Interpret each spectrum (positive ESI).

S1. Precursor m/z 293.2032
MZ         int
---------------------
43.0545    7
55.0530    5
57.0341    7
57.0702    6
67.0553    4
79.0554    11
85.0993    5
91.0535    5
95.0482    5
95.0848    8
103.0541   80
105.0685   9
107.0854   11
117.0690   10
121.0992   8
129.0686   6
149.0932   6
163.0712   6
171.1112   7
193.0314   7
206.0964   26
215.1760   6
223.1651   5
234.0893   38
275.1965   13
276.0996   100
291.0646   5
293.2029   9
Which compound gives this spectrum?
Low-mass fragments fit 117.0690 C9H9+, 107.0854 C8H11+, 103.0541 C8H7+, 95.0848 C7H11+, 57.0702 C4H9+, 57.0341 C3H5O+, 43.0545 C3H7+.

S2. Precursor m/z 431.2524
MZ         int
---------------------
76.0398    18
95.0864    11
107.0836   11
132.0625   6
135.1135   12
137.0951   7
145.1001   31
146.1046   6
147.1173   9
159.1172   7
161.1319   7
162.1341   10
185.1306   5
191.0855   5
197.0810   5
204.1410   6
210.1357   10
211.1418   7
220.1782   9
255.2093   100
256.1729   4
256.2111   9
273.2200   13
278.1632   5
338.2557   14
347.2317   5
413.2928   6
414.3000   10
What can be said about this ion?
Low-mass fragments fit 161.1319 C12H17+, 159.1172 C12H15+, 147.1173 C11H15+, 76.0398 C2H6NO2+.

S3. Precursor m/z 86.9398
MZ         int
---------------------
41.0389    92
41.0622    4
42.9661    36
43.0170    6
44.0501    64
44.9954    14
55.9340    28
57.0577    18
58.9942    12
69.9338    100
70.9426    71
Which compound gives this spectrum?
Unknown.

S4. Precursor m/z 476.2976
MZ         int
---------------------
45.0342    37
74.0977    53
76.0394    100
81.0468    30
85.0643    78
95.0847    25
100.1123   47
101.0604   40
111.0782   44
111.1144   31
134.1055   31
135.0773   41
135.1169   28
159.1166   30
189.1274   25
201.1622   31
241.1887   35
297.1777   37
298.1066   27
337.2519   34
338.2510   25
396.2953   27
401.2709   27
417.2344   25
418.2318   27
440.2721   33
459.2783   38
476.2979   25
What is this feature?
Low-mass fragments fit 159.1166 C12H15+, 135.1169 C10H15+, 101.0604 C5H9O2+, 100.1123 C6H14N+, 95.0847 C7H11+, 76.0394 C2H6NO2+, 45.0342 C2H5O+.

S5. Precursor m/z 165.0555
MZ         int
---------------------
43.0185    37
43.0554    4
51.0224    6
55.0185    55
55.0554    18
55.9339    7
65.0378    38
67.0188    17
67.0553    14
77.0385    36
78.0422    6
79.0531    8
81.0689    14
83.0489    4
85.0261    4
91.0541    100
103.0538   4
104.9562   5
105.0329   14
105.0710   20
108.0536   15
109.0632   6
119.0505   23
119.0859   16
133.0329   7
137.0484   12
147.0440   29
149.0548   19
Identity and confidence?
Mass differences fit CH2O2 to 119.0505. Low-mass fragments fit 91.0541 C7H7+, 77.0385 C6H5+, 65.0378 C5H5+, 55.0185 C3H3O+, 51.0224 C4H3+, 43.0185 C2H3O+.

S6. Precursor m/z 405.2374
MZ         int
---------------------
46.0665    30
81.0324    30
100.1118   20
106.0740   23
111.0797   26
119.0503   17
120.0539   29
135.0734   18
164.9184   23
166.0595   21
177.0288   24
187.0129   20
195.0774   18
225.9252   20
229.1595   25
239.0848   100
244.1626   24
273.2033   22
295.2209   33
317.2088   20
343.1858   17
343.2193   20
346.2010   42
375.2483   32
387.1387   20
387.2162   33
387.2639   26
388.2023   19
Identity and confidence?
Low-mass fragments fit 100.1118 C6H14N+.

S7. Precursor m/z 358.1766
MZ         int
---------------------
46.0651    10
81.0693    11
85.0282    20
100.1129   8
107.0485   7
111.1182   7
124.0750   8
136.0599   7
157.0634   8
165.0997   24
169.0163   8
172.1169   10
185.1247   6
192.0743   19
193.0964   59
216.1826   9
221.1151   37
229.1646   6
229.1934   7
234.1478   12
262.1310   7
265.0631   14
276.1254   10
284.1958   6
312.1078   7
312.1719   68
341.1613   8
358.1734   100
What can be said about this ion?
Mass differences fit CH2O2 to 312.1719. Low-mass fragments fit 85.0282 C4H5O2+, 81.0693 C6H9+, 46.0651 C2H8N+. Tentative formulas, best first: C19H24N3O4+ (score 0.27, explains 71%).

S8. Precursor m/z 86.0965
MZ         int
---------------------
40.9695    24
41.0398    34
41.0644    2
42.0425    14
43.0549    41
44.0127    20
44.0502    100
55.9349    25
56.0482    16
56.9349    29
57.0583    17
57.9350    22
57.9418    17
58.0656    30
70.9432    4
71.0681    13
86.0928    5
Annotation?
Mass differences fit C2H4 to 58.0656, C3H6 to 44.0502, C2H7N to 41.0398. Low-mass fragments fit 58.0656 C3H8N+, 44.0502 C2H6N+, 43.0549 C3H7+.

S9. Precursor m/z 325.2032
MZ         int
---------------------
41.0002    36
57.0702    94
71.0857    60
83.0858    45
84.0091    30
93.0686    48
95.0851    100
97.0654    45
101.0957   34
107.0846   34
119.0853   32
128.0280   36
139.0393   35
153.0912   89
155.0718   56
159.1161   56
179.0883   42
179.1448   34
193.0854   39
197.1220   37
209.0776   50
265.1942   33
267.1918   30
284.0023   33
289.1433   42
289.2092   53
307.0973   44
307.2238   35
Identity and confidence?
Mass differences fit C6H10O4 to 179.1448. Low-mass fragments fit 159.1161 C12H15+, 139.0393 C7H7O3+, 119.0853 C9H11+, 107.0846 C8H11+, 97.0654 C6H9O+, 95.0851 C7H11+, 83.0858 C6H11+, 71.0857 C5H11+, 57.0702 C4H9+.

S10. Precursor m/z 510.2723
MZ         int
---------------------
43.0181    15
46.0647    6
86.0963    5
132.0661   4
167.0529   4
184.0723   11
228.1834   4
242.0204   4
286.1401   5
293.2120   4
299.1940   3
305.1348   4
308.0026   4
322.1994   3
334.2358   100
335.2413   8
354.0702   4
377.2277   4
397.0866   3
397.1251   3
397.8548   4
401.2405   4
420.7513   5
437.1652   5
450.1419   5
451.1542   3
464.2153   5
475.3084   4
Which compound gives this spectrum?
Low-mass fragments fit 86.0963 C5H12N+, 46.0647 C2H8N+, 43.0181 C2H3O+.

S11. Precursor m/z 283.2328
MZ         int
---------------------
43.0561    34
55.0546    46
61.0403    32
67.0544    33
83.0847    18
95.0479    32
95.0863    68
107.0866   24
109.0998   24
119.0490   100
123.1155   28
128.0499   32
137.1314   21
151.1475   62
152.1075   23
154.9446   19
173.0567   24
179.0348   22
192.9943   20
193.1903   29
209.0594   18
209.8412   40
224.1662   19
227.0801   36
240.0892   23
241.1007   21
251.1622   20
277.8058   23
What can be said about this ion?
Low-mass fragments fit 83.0847 C6H11+, 67.0544 C5H7+, 55.0546 C4H7+.

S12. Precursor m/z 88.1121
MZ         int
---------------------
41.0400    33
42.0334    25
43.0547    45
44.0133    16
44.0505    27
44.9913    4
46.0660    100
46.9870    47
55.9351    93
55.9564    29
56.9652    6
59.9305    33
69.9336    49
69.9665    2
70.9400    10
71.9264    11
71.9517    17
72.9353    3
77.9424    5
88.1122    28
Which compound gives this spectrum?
Ion formula probably C5H14N+. This spectrum alone may not be enough to confirm it. Some main peaks are unassigned, so the spectrum may be mixed.

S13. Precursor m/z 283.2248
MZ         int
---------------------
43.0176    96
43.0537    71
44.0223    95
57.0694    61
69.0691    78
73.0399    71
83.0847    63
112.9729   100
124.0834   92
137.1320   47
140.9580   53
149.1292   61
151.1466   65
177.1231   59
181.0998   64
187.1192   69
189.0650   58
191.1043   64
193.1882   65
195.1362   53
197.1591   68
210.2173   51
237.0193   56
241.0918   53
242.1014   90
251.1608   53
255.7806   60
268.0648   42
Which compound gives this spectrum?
Low-mass fragments fit 137.1320 C10H17+, 83.0847 C6H11+, 73.0399 C2H5N2O+, 69.0691 C5H9+, 57.0694 C4H9+, 43.0537 C3H7+, 43.0176 C2H3O+.

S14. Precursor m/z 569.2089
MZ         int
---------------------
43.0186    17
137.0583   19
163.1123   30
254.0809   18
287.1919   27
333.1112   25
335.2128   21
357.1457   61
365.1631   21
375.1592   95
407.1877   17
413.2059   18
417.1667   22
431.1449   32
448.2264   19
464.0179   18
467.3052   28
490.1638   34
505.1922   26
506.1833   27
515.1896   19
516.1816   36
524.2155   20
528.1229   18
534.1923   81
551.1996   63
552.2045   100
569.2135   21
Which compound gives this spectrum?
Mass differences fit H2O to 551.1996, CH2O2 + H2O to 505.1922. Low-mass fragments fit 163.1123 C11H15O+, 43.0186 C2H3O+.

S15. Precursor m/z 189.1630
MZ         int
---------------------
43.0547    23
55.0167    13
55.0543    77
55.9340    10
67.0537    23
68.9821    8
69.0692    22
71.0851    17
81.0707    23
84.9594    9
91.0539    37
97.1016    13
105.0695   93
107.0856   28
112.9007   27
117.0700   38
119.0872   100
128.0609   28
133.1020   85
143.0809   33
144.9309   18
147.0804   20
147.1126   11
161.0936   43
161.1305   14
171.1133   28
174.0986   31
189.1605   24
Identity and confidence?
Ion formula C14H21+; adduct and structure open.

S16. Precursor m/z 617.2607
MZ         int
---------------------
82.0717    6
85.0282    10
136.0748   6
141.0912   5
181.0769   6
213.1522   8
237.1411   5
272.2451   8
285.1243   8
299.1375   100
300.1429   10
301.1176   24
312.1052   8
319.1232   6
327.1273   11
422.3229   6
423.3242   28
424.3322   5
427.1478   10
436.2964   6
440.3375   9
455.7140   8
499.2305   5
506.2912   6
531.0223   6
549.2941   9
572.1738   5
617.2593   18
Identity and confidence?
Low-mass fragments fit 141.0912 C8H13O2+, 85.0282 C4H5O2+.

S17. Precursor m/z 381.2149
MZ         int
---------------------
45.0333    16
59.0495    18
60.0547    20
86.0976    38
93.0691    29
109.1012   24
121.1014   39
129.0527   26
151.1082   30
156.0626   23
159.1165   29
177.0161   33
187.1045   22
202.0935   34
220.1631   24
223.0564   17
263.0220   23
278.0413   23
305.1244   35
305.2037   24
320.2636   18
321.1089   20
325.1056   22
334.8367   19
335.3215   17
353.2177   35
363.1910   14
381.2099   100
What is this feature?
Low-mass fragments fit 159.1165 C12H15+, 121.1014 C9H13+, 109.1012 C8H13+, 93.0691 C7H9+, 59.0495 C3H7O+, 45.0333 C2H5O+.

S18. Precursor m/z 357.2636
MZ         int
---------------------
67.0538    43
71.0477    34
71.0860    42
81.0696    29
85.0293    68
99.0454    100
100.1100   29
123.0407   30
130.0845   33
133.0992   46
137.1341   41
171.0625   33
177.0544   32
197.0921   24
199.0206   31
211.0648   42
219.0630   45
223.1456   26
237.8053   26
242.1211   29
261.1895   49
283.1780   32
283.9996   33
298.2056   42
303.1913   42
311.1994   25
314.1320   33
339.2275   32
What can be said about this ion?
Low-mass fragments fit 81.0696 C6H9+, 71.0860 C5H11+, 67.0538 C5H7+.

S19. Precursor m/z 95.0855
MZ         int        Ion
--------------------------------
40.0180    6
46.9883    34
53.0386    6          C4H5+ (C3H6 lost)
55.0546    62         C4H7+ (C3H4 lost)
62.9822    23
67.0542    100        C5H7+ (C2H4 lost)
68.9641    20
76.9980    2
77.0381    7
80.0551    6
91.0543    7
95.0843    8          precursor
Best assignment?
Ion formula probably C7H11+. May be an in-source fragment. Confidence 0.58.

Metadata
Sample origin: Homo sapiens
Mass spectrometer: 6545 Q-TOF LC/MS
Title: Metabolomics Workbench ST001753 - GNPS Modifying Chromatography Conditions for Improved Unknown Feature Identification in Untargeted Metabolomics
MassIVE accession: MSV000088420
